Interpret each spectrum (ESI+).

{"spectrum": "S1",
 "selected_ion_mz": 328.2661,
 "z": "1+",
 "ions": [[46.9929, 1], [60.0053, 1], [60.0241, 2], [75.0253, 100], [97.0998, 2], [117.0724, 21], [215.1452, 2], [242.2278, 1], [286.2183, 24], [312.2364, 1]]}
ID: Mass differences fit C3H6 to 286.2183. Formula candidates: C19H38NOS+ (78% of fragment height). Elutes at 4.6 min.

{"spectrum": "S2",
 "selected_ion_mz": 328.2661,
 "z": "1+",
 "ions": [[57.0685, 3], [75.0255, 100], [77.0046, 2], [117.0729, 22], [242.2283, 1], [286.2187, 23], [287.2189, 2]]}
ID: Mass differences fit C3H6 to 286.2187. Formula candidates: C19H38NOS+ (83% of fragment height). Elutes at 4.6 min.

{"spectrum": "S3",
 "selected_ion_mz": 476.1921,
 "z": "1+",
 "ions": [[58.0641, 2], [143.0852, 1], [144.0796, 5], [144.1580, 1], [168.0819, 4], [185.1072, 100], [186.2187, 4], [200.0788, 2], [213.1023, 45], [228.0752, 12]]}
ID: Ion formula probably C25H26N5O5+. Confidence 0.81. Elutes at 4.6 min.
Peaks:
  144.0796 C10H10N+
  185.1072 C12H13N2+
  213.1023 C13H13N2O+
  228.0752 C12H10N3O2+

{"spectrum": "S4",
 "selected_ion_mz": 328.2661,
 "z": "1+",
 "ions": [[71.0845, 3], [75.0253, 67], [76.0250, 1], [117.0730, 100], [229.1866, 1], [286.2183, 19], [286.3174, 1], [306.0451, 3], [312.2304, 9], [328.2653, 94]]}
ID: Mass differences fit C3H6 to 286.2183. Formula candidates: C19H38NOS+ (77% of fragment height). Elutes at 4.7 min.

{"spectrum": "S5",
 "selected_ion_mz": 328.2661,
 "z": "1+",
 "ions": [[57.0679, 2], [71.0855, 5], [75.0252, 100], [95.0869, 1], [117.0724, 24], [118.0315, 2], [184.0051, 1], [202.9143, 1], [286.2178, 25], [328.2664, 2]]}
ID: Low-mass fragments fit 71.0855 C5H11+. Formula candidates: C19H38NOS+ (84% of fragment height). Elutes at 4.7 min.

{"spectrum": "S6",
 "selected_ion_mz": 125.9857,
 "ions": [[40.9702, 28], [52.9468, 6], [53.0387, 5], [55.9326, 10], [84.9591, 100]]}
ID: Likely inorganic or metal-containing ion. Confidence 0.80. Elutes at 4.7 min.

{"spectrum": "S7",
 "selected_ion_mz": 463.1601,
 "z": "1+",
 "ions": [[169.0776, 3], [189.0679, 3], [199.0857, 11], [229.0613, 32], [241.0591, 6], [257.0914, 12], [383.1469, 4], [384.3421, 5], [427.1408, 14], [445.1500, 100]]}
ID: Ion C24H23N4O6+, likely [M+H]+ of C24H22N4O6; structure open. Confidence 0.72. Elutes at 4.7 min.
Peaks:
  199.0857 C12H11N2O+
  229.0613 C12H9N2O3+
  241.0591 C13H9N2O3+
  257.0914 C14H13N2O3+
  427.1408 C24H19N4O4+ loss of 2 H2O
  445.1500 C24H21N4O5+ loss of H2O

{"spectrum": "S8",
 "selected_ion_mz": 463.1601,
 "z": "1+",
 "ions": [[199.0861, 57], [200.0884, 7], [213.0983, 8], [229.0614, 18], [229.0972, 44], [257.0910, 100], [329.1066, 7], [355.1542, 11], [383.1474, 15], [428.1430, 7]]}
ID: Ion C24H23N4O6+, likely [M+H]+ of C24H22N4O6; structure open. Confidence 0.84. Elutes at 4.7 min.
Peaks:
  199.0861 C12H11N2O+
  213.0983 C8H13N4O3+
  229.0614 C12H9N2O3+
  229.0972 C13H13N2O2+
  257.0910 C14H13N2O3+
Candidates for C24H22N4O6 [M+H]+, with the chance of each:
  CC(=O)c1nc2ccccc2c(=O)n1C(CC1(O)c2ccccc2N2C(=O)C(C)NC21)C(=O)O (in silico) 11%
  CC1NC2N(C1=O)c1ccccc1C21CC(n2c(C(O)CO)nc3ccccc3c2=O)C(=O)O1 (in silico) 6%
  not listed 83%

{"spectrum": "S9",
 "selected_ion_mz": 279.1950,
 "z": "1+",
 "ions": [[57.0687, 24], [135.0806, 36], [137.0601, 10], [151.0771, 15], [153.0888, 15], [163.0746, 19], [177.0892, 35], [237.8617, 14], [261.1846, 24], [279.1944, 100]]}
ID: Composition C17H27O3+; not identified further. Elutes at 4.7 min.

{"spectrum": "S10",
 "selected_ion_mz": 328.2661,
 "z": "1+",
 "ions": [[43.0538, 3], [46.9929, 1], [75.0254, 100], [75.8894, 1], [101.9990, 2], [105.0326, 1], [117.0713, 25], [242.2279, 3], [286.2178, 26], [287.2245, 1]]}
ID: Formula candidates: C19H38NOS+ (61% of fragment height). Elutes at 4.7 min.

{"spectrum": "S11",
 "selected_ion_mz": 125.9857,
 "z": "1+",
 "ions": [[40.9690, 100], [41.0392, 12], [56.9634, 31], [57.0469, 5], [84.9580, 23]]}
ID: Likely inorganic or metal-containing ion. Confidence 0.80. Elutes at 4.8 min.

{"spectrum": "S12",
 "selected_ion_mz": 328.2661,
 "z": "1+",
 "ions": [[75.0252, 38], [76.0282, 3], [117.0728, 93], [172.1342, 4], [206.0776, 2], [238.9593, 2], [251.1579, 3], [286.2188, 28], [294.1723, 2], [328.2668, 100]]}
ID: Mass differences fit C3H6 to 286.2188. Formula candidates: C19H38NOS+ (66% of fragment height). Elutes at 4.8 min.

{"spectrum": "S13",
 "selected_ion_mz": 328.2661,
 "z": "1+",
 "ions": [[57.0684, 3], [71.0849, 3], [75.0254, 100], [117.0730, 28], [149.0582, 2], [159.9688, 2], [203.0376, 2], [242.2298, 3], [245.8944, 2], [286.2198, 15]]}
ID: Mass differences fit C3H6 to 286.2198. Formula candidates: C19H38NOS+ (67% of fragment height). Elutes at 4.8 min.

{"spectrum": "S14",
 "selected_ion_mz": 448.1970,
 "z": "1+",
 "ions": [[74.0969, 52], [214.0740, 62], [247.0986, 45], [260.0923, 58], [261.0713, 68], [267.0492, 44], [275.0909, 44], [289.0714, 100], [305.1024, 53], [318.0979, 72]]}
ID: Low-mass fragments fit 74.0969 C4H12N+. Elutes at 4.8 min.

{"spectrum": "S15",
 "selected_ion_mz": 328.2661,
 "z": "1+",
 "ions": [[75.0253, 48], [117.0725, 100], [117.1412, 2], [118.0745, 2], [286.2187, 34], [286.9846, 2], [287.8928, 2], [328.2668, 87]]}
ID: Mass differences fit C3H6 to 286.2187. Formula candidates: C19H38NOS+ (81% of fragment height). Elutes at 4.8 min.

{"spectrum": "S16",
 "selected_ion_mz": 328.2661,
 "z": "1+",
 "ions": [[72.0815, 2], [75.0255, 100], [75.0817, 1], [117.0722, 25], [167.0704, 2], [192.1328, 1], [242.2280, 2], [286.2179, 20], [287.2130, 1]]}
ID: Mass differences fit C3H6 to 286.2179. Formula candidates: C19H38NOS+ (78% of fragment height). Elutes at 4.8 min.

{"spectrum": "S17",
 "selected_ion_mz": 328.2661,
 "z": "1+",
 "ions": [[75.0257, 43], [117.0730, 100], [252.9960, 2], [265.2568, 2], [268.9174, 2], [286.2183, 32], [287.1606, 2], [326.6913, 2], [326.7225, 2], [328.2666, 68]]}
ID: Mass differences fit C3H6 to 286.2183. Formula candidates: C19H38NOS+ (70% of fragment height). Elutes at 4.8 min.

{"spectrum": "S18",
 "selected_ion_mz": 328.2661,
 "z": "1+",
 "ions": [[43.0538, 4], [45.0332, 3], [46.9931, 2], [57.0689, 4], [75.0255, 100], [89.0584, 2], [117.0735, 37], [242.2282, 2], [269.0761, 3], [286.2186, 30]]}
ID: Mass differences fit C3H6 to 286.2186. Formula candidates: C19H38NOS+ (82% of fragment height). Elutes at 4.8 min.

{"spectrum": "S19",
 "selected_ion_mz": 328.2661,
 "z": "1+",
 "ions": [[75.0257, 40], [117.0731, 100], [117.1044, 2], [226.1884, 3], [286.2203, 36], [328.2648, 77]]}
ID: Mass differences fit C3H6 to 286.2203. Formula candidates: C19H38NOS+ (87% of fragment height). Elutes at 4.9 min.

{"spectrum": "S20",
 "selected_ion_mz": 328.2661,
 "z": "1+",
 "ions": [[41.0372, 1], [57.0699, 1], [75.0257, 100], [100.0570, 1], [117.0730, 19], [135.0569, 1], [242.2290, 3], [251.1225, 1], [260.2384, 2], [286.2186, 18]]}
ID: Mass differences fit C3H6 to 286.2186. Formula candidates: C19H38NOS+ (77% of fragment height). If right, neutral C19H37NOS, [M+H]+. Under C19H38NOS+: fragments: 286.2186 C16H32NOS+, 117.0730 C6H13S+, 75.0257 C3H7S+. Elutes at 4.9 min.

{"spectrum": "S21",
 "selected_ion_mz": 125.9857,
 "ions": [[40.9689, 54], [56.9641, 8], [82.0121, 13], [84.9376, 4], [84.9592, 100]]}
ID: Likely inorganic or metal-containing ion. Confidence 0.80. Elutes at 4.9 min.

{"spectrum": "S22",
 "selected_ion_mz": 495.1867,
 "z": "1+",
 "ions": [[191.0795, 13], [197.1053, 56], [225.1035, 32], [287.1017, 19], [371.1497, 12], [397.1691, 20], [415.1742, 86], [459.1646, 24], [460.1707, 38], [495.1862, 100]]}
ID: Ion C25H27N4O7+, likely [M+H]+ of C25H26N4O7; structure open. Confidence 0.93. Elutes at 4.9 min.
Peaks:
  197.1053 C10H15NO3+•
  287.1017 C15H15N2O4+
  459.1646 C25H23N4O5+ loss of 2 H2O
  460.1707 C25H24N4O5+•
  495.1862 C25H27N4O7+ precursor

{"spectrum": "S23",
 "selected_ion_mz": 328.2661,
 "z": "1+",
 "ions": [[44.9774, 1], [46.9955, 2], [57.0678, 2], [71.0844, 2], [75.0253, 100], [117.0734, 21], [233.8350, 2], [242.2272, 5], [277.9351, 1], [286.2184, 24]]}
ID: Mass differences fit C3H6 to 286.2184. Formula candidates: C19H38NOS+ (71% of fragment height). Elutes at 4.9 min.

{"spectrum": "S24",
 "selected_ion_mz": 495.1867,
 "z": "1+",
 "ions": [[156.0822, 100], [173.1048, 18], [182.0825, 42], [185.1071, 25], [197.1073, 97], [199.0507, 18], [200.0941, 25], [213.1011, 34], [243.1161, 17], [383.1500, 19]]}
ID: Ion C25H27N4O7+, likely [M+H]+ of C25H26N4O7; structure open. Likely class: Carboxylic acids and derivatives. This scan alone may not settle the call. Confidence 0.89. Elutes at 4.9 min.
Peaks:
  182.0825 C12H10N2+•
  185.1071 C12H13N2+
  197.1073 C13H13N2+
  199.0507 C11H7N2O2+
  200.0941 C12H12N2O+•
  213.1011 C13H13N2O+
  243.1161 C19H15+
Candidates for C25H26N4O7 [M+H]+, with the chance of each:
  CC(O)c1nc2ccccc2c(=O)n1C(CC1(O)c2ccccc2N2C(=O)C(C)(C)N(O)C21)C(=O)O (in silico) 15%
  not listed 85%

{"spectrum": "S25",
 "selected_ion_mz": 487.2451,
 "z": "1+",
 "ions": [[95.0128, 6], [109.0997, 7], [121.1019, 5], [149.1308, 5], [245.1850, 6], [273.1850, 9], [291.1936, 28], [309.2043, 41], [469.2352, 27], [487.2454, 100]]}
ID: Mass differences fit H2O to 469.2352. Low-mass fragments fit 121.1019 C9H13+, 95.0128 C5H3O2+. Elutes at 4.9 min.

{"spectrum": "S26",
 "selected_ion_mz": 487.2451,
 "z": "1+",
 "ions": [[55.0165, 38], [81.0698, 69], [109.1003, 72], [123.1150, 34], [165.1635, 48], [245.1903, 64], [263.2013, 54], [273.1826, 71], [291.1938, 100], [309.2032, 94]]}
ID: Low-mass fragments fit 165.1635 C12H21+, 109.1003 C8H13+, 81.0698 C6H9+. Elutes at 4.9 min.

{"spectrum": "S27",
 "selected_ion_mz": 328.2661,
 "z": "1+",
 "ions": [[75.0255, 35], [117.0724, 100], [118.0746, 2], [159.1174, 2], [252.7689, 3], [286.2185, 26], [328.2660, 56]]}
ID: Mass differences fit C3H6 to 286.2185. Formula candidates: C19H38NOS+ (87% of fragment height). Elutes at 4.9 min.

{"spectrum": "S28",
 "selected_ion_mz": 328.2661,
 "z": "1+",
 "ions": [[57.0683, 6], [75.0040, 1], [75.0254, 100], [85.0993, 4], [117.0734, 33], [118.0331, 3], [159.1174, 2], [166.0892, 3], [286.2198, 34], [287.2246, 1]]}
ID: Mass differences fit C3H6 to 286.2198. Formula candidates: C19H38NOS+ (67% of fragment height). Elutes at 4.9 min.

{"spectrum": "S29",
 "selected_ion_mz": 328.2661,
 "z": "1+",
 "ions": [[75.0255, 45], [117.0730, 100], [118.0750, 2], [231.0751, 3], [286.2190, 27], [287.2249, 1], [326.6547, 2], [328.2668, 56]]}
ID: Mass differences fit C3H6 to 286.2190. Formula candidates: C19H38NOS+ (80% of fragment height). Elutes at 5.0 min.

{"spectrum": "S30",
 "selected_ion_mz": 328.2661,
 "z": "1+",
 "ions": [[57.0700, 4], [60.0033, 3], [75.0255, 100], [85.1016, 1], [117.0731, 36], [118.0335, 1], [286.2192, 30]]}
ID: Mass differences fit C3H6 to 286.2192. Formula candidates: C19H38NOS+ (96% of fragment height). Elutes at 5.0 min.

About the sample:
Species: Penicillium atrosanguineum
Acquired on: 6545 Q-TOF LC/MS
Preparation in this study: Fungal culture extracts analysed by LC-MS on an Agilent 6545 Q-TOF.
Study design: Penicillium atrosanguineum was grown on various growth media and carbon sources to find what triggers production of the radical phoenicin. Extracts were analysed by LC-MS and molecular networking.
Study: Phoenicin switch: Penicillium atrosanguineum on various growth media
Keywords: Penicillium, atrosanguineum, carbon-sources
